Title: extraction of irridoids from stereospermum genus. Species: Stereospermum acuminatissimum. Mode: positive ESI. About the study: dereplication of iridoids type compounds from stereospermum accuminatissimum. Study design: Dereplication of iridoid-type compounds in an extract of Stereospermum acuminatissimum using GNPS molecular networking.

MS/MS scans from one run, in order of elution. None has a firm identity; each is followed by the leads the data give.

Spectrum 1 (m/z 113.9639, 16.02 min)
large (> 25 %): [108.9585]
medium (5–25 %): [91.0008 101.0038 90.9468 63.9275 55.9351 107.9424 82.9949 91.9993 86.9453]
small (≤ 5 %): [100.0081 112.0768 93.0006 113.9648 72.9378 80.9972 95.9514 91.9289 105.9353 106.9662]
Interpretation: Reads as inorganic or metal-containing ion.

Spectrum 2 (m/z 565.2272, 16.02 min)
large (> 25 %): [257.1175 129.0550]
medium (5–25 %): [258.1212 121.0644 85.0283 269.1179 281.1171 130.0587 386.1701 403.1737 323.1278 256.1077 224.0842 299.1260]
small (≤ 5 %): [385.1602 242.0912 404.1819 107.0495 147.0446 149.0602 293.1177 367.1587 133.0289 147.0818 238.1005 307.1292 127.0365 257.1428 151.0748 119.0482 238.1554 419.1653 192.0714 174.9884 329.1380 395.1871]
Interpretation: Tentatively COc1ccc(C=Cc2cc(OC)cc(OC3OC(COC4OC(C)C(O)C(O)C4O)C(O)C(O)C3O)c2)cc1 or a related isomer (C28H36O12, [M+H]+).
Peaks: m/z 403.1737 C22H27O7+ | m/z 323.1278 C20H19O4+ | m/z 281.1171 C18H17O3+ | m/z 269.1179 C17H17O3+ | m/z 257.1175 C16H17O3+ | m/z 129.0550 C6H9O3+ | m/z 121.0644 C8H9O+ | m/z 85.0283 C4H5O2+
Ranked candidates for C28H36O12 [M+H]+: COc1ccc(C=Cc2cc(OC)cc(OC3OC(COC4OC(C)C(O)C(O)C4O)C(O)C(O)C3O)c2)cc1: 0.17 | none of these: 0.83

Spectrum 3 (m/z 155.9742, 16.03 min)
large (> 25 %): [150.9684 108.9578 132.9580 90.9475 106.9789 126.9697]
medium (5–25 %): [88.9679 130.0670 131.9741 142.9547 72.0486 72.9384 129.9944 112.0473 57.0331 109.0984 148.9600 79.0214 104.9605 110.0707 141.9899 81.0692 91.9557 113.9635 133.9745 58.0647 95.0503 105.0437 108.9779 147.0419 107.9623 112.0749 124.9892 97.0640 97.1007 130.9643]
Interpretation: Reads as inorganic or metal-containing ion.

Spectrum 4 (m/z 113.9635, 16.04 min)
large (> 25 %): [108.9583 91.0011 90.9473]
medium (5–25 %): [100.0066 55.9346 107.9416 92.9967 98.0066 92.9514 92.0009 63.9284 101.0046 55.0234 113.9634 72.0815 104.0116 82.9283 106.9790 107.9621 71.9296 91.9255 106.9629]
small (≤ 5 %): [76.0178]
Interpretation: Reads as inorganic or metal-containing ion.

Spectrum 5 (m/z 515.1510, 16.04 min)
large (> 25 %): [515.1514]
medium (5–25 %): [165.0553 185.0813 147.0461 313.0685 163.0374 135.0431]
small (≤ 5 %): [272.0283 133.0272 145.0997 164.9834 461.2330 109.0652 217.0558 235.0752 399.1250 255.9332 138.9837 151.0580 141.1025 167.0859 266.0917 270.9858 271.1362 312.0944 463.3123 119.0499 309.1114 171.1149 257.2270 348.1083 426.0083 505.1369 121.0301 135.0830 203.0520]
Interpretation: Fragments with one fitting formula: 167.0859 C13H11+, 141.1025 C7H13N2O+, 109.0652 C7H9O+.

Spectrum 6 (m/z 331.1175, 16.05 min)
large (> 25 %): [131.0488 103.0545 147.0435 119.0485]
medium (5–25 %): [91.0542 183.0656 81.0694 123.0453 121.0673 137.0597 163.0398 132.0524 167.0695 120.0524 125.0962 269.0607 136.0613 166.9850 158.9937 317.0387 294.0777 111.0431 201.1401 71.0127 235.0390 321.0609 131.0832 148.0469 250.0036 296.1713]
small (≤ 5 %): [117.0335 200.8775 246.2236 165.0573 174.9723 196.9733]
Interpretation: C18H19O6+; most likely C18H18O6 as [M+H]+. No structure assigned. This scan alone may not settle the call.
Peaks: m/z 183.0656 C9H11O4+ | m/z 167.0695 C9H11O3+ | m/z 163.0398 C9H7O3+ | m/z 147.0435 C9H7O2+ | m/z 137.0597 C8H9O2+ | m/z 131.0488 C9H7O+ | m/z 125.0962 C8H13O+ | m/z 119.0485 C8H7O+ | m/z 117.0335 C8H5O+ | m/z 111.0431 C6H7O2+ | m/z 103.0545 C8H7+ | m/z 91.0542 C7H7+ | m/z 81.0694 C6H9+ | m/z 71.0127 C3H3O2+

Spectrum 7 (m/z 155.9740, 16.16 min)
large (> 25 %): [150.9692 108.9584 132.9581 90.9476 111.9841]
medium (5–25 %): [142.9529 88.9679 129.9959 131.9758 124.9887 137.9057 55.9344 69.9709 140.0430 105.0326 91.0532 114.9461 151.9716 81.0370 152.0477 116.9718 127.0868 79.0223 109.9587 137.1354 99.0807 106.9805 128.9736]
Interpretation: Reads as inorganic or metal-containing ion.

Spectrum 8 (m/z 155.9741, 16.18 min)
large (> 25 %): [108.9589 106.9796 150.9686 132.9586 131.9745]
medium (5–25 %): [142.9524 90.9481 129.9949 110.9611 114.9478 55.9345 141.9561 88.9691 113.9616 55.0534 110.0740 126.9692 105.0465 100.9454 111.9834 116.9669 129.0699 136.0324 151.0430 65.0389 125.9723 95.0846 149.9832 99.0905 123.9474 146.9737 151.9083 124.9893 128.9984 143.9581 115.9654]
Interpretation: Reads as inorganic or metal-containing ion.

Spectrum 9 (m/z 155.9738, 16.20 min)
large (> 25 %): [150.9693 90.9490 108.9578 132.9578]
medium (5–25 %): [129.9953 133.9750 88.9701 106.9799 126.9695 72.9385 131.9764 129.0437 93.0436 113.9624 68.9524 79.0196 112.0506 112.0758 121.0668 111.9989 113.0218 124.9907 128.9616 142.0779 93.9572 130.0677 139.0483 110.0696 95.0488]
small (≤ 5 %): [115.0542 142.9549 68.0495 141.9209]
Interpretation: Reads as inorganic or metal-containing ion.

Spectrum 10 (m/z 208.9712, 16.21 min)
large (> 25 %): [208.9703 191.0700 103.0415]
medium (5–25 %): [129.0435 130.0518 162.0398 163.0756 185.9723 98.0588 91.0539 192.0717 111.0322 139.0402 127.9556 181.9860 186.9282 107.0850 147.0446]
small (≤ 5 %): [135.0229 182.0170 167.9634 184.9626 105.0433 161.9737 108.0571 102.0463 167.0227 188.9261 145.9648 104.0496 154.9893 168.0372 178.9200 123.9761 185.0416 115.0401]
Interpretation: Unassigned.

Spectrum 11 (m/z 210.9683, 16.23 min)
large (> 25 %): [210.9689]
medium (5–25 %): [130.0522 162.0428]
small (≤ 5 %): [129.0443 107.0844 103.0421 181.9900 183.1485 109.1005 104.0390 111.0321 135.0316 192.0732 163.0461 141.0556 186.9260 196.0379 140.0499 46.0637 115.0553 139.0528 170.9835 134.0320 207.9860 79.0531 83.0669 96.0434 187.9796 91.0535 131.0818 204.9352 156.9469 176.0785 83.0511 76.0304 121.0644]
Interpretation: Unassigned.

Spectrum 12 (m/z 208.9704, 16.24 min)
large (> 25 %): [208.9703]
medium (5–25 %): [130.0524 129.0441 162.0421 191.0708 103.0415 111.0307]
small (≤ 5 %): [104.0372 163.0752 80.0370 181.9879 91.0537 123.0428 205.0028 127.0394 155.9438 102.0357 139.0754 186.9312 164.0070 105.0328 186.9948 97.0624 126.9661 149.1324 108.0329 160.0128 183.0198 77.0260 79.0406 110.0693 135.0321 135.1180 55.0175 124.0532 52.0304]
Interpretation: Tentative composition C8H6BrN2+.
Peaks: m/z 208.9703 C8H6BrN2+ precursor | m/z 155.9438 C5H3BrN+ (loss of C3H3N) | m/z 130.0524 C8H6N2+• | m/z 129.0441 C8H5N2+ (loss of HBr) | m/z 104.0372 C6H4N2+• | m/z 103.0415 C7H5N+• | m/z 80.0370 C4H4N2+•

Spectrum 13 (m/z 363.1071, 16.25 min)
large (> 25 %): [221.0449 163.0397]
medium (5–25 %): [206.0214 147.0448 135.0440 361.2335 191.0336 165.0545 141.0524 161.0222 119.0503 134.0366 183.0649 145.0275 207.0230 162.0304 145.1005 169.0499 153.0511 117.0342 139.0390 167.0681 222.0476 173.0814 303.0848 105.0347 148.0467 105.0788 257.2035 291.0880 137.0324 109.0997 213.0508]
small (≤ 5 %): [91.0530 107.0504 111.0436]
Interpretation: Fragments with one fitting formula: 169.0499 C8H9O4+, 139.0390 C7H7O3+.

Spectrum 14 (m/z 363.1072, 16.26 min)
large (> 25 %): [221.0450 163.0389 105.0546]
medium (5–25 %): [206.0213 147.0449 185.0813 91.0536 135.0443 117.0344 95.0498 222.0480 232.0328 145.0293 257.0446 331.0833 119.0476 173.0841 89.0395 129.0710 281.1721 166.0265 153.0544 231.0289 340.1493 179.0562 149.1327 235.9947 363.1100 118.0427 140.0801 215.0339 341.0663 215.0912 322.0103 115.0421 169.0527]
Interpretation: Fragments with one fitting formula: 153.0544 C8H9O3+, 149.1327 C11H17+, 105.0546 C4H9O3+, 95.0498 C6H7O+.

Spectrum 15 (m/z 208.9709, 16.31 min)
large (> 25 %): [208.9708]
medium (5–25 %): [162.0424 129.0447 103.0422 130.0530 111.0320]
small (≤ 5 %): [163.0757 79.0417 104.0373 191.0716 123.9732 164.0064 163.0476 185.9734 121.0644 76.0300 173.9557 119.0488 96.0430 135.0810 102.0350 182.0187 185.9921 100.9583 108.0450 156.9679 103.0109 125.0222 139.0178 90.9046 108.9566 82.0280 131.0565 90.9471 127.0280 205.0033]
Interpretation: C8H6BrN2+; most likely C8H5BrN2 as [M+H]+. No structure assigned.
Peaks: m/z 208.9708 C8H6BrN2+ precursor | m/z 130.0530 C8H6N2+• | m/z 129.0447 C8H5N2+ (loss of HBr) | m/z 104.0373 C6H4N2+• | m/z 103.0422 C7H5N+• | m/z 79.0417 C5H5N+•
